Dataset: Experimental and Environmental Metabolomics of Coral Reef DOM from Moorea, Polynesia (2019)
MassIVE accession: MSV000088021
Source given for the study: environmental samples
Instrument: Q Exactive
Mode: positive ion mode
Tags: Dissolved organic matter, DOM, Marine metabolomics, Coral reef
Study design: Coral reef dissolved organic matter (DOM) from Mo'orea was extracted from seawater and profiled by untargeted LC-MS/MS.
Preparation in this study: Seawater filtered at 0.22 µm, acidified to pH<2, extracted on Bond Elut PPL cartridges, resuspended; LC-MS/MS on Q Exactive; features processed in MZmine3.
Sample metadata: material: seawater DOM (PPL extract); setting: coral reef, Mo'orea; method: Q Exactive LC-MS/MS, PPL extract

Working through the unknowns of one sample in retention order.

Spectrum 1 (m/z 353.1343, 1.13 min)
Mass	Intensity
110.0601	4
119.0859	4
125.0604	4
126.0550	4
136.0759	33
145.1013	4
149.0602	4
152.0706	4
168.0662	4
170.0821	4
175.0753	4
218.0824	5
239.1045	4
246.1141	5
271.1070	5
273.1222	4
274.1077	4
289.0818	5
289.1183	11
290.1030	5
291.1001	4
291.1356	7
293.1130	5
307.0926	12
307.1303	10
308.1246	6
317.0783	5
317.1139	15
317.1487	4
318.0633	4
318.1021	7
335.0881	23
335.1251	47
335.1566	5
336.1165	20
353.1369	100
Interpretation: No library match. No formula scored well. Neutral losses: H2O to 335.1251, 2 H2O to 317.1139, C2H6O to 307.0926, CH2O2 + H2O to 289.1183. Small ions: 152.0706 C8H10NO2+, 145.1013 C11H13+, 136.0759 C8H10NO+, 126.0550 C6H8NO2+, 119.0859 C9H11+, 110.0601 C6H8NO+.

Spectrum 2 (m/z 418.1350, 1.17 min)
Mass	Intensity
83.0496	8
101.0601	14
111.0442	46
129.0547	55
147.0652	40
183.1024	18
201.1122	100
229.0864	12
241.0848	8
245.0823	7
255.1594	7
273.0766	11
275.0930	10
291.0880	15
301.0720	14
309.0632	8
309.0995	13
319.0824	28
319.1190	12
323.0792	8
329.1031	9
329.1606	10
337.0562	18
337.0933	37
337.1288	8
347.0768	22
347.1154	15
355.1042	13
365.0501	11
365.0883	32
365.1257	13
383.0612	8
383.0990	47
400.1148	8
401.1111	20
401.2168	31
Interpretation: C17H24NO11+; most likely C17H20O11 as [M+NH4]+. No structure assigned. Confidence 0.88.
Peaks:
  83.0496 C5H7O+
  101.0601 C5H9O2+
  111.0442 C6H7O2+
  129.0547 C6H9O3+
  147.0652 C6H11O4+
  183.1024 C10H15O3+
  201.1122 C10H17O4+
  229.0864 C14H13O3+
  255.1594 C14H23O4+
  273.0766 C15H13O5+
  319.0824 C16H15O7+ (loss of CH9NO4)
  337.0562 C15H13O9+ (loss of C2H11NO2)
  347.0768 C17H15O8+ (loss of H9NO3)

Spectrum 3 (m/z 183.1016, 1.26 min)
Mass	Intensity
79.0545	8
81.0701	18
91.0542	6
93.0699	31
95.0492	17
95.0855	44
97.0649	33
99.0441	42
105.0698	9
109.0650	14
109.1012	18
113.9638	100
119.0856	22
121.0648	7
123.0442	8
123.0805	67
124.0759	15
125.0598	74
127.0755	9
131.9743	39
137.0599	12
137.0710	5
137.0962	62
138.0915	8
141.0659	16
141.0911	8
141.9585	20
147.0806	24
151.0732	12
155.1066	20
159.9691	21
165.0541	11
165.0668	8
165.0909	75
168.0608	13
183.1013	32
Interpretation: C10H15O3+; most likely C10H14O3 as [M+H]+. No structure assigned. Confidence 0.82.
Peaks:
  79.0545 C6H7+
  81.0701 C6H9+
  91.0542 C7H7+ (loss of C3H8O3)
  93.0699 C7H9+ (loss of C3H6O3)
  95.0492 C6H7O+ (loss of C4H8O2)
  95.0855 C7H11+ (loss of C3H4O3)
  97.0649 C6H9O+ (loss of C4H6O2)
  99.0441 C5H7O2+ (loss of C5H8O)
  105.0698 C8H9+ (loss of C2H6O3)
  109.0650 C7H9O+ (loss of C3H6O2)
  109.1012 C8H13+ (loss of C2H2O3)
  119.0856 C9H11+ (loss of CH2O2 + H2O)
  121.0648 C8H9O+ (loss of C2H6O2)
  123.0442 C7H7O2+ (loss of C3H8O)
  123.0805 C8H11O+ (loss of C2H4O2)
  125.0598 C7H9O2+ (loss of C3H6O)
  127.0755 C7H11O2+ (loss of C3H4O)
  137.0599 C8H9O2+ (loss of C2H6O)
  137.0962 C9H13O+ (loss of CH2O2)
  141.0911 C8H13O2+ (loss of C2H2O)
  147.0806 C10H11O+ (loss of 2 H2O)
  155.1066 C9H15O2+ (loss of CO)
  165.0909 C10H13O2+ (loss of H2O)
  183.1013 precursor

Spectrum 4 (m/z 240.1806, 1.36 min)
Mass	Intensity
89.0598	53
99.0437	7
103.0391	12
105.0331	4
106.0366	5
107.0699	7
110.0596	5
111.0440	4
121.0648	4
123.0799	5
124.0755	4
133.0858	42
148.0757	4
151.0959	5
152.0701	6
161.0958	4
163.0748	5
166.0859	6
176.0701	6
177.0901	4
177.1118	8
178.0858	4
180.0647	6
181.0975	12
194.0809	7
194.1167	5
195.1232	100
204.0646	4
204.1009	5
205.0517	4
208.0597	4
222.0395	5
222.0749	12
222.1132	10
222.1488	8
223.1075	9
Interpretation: C10H26NO5+; most likely C10H22O5 as [M+NH4]+. No structure assigned. A better scan would help confirm this. Confidence 0.85.
Peaks:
  89.0598 C4H9O2+
  99.0437 C5H7O2+
  103.0391 C4H7O3+
  107.0699 C4H11O3+
  111.0440 C6H7O2+
  121.0648 C8H9O+
  123.0799 C8H11O+
  151.0959 C6H15O4+ (loss of C4H11NO)
  177.1118 C8H17O4+ (loss of C2H9NO)
  195.1232 C8H19O5+ (loss of C2H7N)

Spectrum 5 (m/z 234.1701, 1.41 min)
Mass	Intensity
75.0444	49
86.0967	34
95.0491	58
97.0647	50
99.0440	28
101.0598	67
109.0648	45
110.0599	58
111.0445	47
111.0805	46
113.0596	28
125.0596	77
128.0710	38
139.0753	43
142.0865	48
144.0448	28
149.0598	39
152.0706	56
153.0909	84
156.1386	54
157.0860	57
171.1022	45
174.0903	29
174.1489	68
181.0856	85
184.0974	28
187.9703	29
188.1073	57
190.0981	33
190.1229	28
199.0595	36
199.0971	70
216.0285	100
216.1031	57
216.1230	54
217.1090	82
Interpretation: Tentative composition C11H24NO4+. Confidence 0.52.
Peaks:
  75.0444 C3H7O2+
  86.0967 C5H12N+
  95.0491 C6H7O+
  97.0647 C6H9O+
  99.0440 C5H7O2+
  101.0598 C5H9O2+
  109.0648 C7H9O+
  110.0599 C6H8NO+
  111.0445 C6H7O2+
  111.0805 C7H11O+
  113.0596 C6H9O2+
  125.0596 C7H9O2+
  128.0710 C6H10NO2+
  139.0753 C8H11O2+ (loss of C3H13NO2)
  153.0909 C9H13O2+ (loss of C2H11NO2)
  156.1386 C9H18NO+ (loss of C2H6O3)
  157.0860 C8H13O3+ (loss of C3H11NO)
  171.1022 C9H15O3+ (loss of C2H9NO)
  174.1489 C9H20NO2+ (loss of C2H4O2)

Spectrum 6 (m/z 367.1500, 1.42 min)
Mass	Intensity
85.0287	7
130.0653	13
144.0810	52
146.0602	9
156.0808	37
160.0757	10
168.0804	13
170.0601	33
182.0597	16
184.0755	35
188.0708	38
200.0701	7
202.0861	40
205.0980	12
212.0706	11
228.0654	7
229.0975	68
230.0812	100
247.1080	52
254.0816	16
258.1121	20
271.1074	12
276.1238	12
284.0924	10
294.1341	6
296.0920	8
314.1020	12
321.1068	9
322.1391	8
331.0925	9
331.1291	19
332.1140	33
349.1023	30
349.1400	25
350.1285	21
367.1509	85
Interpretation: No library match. Tentative formulas, best first: C17H23N2O7+, score 0.83. The first would be C17H22N2O7 as [M+H]+. If C17H23N2O7+: fragment formulas: 349.1400 C17H21N2O6+, 332.1140 C17H18NO6+, 331.1291 C17H19N2O5+, 314.1020 C17H16NO5+, 296.0920 C17H14NO4+, 294.1341 C15H20NO5+, 284.0924 C16H14NO4+, 276.1238 C15H18NO4+, 271.1074 C15H15N2O3+, 258.1121 C15H16NO3+, 254.0816 C15H12NO3+, 247.1080 C13H15N2O3+, 230.0812 C13H12NO3+, 229.0975 C13H13N2O2+, 205.0980 C11H13N2O2+, 202.0861 C12H12NO2+, 200.0701 C12H10NO2+, 188.0708 C11H10NO2+, 184.0755 C12H10NO+, 182.0597 C12H8NO+, 170.0601 C11H8NO+, 168.0804 C12H10N+, 160.0757 C10H10NO+, 156.0808 C11H10N+, 146.0602 C9H8NO+, 144.0810 C10H10N+, 130.0653 C9H8N+, 85.0287 C4H5O2+. Neutral losses: H2O to 349.1400, H2O + NH3 to 332.1140, 2 H2O to 331.1291, C6H10O5 to 205.0980.

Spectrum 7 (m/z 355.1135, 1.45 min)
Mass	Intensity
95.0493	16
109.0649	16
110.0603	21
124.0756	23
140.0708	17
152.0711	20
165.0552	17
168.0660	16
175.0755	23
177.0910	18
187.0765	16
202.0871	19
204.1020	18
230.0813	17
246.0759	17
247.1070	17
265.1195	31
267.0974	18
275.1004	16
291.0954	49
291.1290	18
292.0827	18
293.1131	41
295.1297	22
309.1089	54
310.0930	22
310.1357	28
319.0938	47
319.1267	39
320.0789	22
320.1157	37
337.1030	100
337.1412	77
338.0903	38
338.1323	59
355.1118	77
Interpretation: C15H19N2O8+; most likely C15H18N2O8 as [M+H]+. No structure assigned. Confidence 0.84.
Peaks:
  95.0493 C6H7O+
  109.0649 C7H9O+
  110.0603 C6H8NO+
  124.0756 C7H10NO+
  140.0708 C7H10NO2+
  152.0711 C8H10NO2+
  165.0552 C9H9O3+
  168.0660 C8H10NO3+
  175.0755 C11H11O2+
  177.0910 C11H13O2+
  187.0765 C12H11O2+
  202.0871 C12H12NO2+
  204.1020 C12H14NO2+
  230.0813 C13H12NO3+
  246.0759 C13H12NO4+
  247.1070 C13H15N2O3+
  265.1195 C13H17N2O4+ (loss of C2H2O4)
  267.0974 C12H15N2O5+ (loss of C3H4O3)
  275.1004 C11H17NO7+•
  291.0954 C11H17NO8+•
  292.0827 C14H14NO6+ (loss of CH5NO2)
  293.1131 C14H17N2O5+ (loss of CH2O3)
  309.1089 C14H17N2O6+ (loss of CH2O2)
  310.0930 C14H16NO7+ (loss of CH3NO)
  337.1030 C15H17N2O7+ (loss of H2O)
  355.1118 precursor

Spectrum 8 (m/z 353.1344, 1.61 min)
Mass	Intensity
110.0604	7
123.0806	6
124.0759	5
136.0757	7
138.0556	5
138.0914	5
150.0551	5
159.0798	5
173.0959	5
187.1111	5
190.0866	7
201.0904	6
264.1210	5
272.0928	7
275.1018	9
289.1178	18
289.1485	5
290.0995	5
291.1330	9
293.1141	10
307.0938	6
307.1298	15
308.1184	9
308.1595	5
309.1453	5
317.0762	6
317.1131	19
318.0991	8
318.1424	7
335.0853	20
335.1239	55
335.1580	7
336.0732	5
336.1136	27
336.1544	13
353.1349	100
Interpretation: Tentative composition C16H21N2O7+. Confidence 0.85.
Peaks:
  110.0604 C6H8NO+
  123.0806 C8H11O+
  124.0759 C7H10NO+
  136.0757 C8H10NO+
  138.0556 C7H8NO2+
  138.0914 C8H12NO+
  150.0551 C8H8NO2+
  159.0798 C11H11O+
  173.0959 C12H13O+
  187.1111 C13H15O+
  190.0866 C11H12NO2+
  201.0904 C13H13O2+
  272.0928 C15H14NO4+ (loss of CH7NO3)
  289.1178 C15H17N2O4+ (loss of CH2O2 + H2O)
  293.1141 C14H17N2O5+ (loss of C2H4O2)
  307.1298 C15H19N2O5+ (loss of CH2O2)
  309.1453 C15H21N2O5+ (loss of CO2)
  317.1131 C16H17N2O5+ (loss of 2 H2O)
  335.1239 C16H19N2O6+ (loss of H2O)
  353.1349 precursor

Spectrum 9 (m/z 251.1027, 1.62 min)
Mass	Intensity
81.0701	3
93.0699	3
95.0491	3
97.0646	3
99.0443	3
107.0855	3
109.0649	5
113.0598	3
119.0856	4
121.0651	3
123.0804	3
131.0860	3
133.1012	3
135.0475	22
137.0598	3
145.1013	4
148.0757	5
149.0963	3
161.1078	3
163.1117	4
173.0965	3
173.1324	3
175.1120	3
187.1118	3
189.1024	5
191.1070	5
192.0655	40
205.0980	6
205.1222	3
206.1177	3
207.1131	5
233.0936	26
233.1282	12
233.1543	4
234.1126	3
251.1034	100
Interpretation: Tentative composition C12H15N2O4+.

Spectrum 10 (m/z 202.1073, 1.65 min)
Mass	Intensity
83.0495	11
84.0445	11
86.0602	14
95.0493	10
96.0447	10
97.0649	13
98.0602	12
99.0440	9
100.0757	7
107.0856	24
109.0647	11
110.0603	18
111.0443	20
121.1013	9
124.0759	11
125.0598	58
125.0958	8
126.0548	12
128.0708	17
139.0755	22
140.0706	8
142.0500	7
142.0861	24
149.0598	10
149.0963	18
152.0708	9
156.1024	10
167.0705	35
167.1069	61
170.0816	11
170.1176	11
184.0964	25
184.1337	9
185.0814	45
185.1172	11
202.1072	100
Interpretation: Ion formula C9H16NO4+; adduct and structure open. Confidence 1.00.
Peaks:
  83.0495 C5H7O+
  95.0493 C6H7O+
  97.0649 C6H9O+
  99.0440 C5H7O2+
  107.0856 C8H11+ (loss of CH5NO4)
  109.0647 C7H9O+ (loss of C2H7NO3)
  111.0443 C6H7O2+ (loss of C3H9NO2)
  125.0598 C7H9O2+ (loss of C2H7NO2)
  125.0958 C8H13O+ (loss of CH3NO3)
  139.0755 C8H11O2+ (loss of CH5NO2)
  149.0598 C9H9O2+ (loss of 2 H2O + NH3)
  152.0708 C8H10NO2+ (loss of CH6O2)
  156.1024 C8H14NO2+ (loss of CH2O2)
  167.0705 C9H11O3+ (loss of H2O + NH3)
  170.0816 C8H12NO3+ (loss of CH4O)
  184.0964 C9H14NO3+ (loss of H2O)
  185.0814 C9H13O4+ (loss of NH3)
  202.1072 precursor

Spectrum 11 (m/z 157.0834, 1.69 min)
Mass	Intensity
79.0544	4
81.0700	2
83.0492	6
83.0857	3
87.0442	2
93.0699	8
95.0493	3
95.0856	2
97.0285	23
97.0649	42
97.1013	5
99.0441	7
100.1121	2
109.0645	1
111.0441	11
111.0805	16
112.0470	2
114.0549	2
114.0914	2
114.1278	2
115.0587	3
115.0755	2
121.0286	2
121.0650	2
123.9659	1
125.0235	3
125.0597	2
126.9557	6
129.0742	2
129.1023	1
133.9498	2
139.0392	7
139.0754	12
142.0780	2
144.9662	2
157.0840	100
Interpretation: Ion formula C6H14NaO3+; adduct and structure open. This ion alone may not settle the call.

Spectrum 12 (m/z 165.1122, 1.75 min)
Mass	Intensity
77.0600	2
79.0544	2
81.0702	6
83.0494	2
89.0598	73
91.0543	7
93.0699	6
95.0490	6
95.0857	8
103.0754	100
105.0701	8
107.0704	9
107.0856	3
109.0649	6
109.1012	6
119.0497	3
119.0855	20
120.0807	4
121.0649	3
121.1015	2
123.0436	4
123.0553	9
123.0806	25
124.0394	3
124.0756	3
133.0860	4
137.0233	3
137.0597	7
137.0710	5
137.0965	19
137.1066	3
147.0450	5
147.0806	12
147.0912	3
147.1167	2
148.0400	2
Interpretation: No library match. Tentative formulas, best first: C7H17O4+, score 0.47. Small ions: 107.0704 C4H11O3+, 103.0754 C5H11O2+, 89.0598 C4H9O2+.

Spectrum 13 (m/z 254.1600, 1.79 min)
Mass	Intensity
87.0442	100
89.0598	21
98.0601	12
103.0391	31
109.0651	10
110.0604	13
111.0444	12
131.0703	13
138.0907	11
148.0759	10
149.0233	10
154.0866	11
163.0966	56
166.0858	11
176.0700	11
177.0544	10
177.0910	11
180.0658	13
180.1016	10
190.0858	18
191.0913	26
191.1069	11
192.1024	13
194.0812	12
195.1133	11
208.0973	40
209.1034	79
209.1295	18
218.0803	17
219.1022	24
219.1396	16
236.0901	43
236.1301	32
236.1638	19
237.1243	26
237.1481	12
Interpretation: C10H24NO6+; most likely C10H20O6 as [M+NH4]+. No structure assigned.

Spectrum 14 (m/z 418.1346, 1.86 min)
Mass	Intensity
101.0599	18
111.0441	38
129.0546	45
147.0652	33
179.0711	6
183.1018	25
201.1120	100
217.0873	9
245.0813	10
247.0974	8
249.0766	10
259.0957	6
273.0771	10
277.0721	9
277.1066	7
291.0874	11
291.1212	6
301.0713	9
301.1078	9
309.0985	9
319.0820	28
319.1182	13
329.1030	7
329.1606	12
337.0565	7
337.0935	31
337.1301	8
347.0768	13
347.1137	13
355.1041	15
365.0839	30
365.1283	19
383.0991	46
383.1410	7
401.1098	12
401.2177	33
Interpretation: C17H24NO11+; most likely C17H20O11 as [M+NH4]+. No structure assigned. Confidence 0.89.
Peaks:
  101.0599 C5H9O2+
  111.0441 C6H7O2+
  129.0546 C6H9O3+
  147.0652 C6H11O4+
  179.0711 C10H11O3+
  183.1018 C10H15O3+
  201.1120 C10H17O4+
  245.0813 C14H13O4+
  247.0974 C14H15O4+
  249.0766 C13H13O5+
  259.0957 C15H15O4+
  277.1066 C15H17O5+
  291.0874 C15H15O6+
  301.0713 C16H13O6+
  319.0820 C16H15O7+ (loss of CH9NO4)
  337.0565 C15H13O9+ (loss of C2H11NO2)
  347.0768 C17H15O8+ (loss of H9NO3)

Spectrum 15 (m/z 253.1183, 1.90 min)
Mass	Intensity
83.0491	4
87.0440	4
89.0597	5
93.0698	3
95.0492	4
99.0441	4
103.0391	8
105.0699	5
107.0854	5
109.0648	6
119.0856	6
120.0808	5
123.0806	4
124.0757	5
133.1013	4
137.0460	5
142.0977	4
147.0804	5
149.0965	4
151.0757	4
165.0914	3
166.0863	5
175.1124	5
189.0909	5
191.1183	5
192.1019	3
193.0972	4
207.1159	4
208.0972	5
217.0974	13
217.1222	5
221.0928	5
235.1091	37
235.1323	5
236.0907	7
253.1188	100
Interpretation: Ion formula C12H17N2O4+; adduct and structure open. Confidence 0.98.
Peaks:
  83.0491 C5H7O+
  87.0440 C4H7O2+
  89.0597 C4H9O2+
  93.0698 C7H9+
  95.0492 C6H7O+
  99.0441 C5H7O2+
  103.0391 C4H7O3+
  105.0699 C8H9+
  107.0854 C8H11+
  109.0648 C7H9O+
  119.0856 C9H11+
  120.0808 C8H10N+
  123.0806 C8H11O+
  124.0757 C7H10NO+
  133.1013 C10H13+
  147.0804 C10H11O+
  149.0965 C10H13O+
  151.0757 C9H11O2+
  165.0914 C10H13O2+ (loss of C2H4N2O2)
  166.0863 C9H12NO2+ (loss of C3H5NO2)
  191.1183 C11H15N2O+ (loss of CH2O3)
  192.1019 C11H14NO2+ (loss of CH3NO2)
  193.0972 C10H13N2O2+ (loss of C2H4O2)
  208.0972 C11H14NO3+ (loss of CH3NO)
  217.0974 C12H13N2O2+ (loss of 2 H2O)
  221.0928 C11H13N2O3+ (loss of CH4O)
  253.1188 precursor
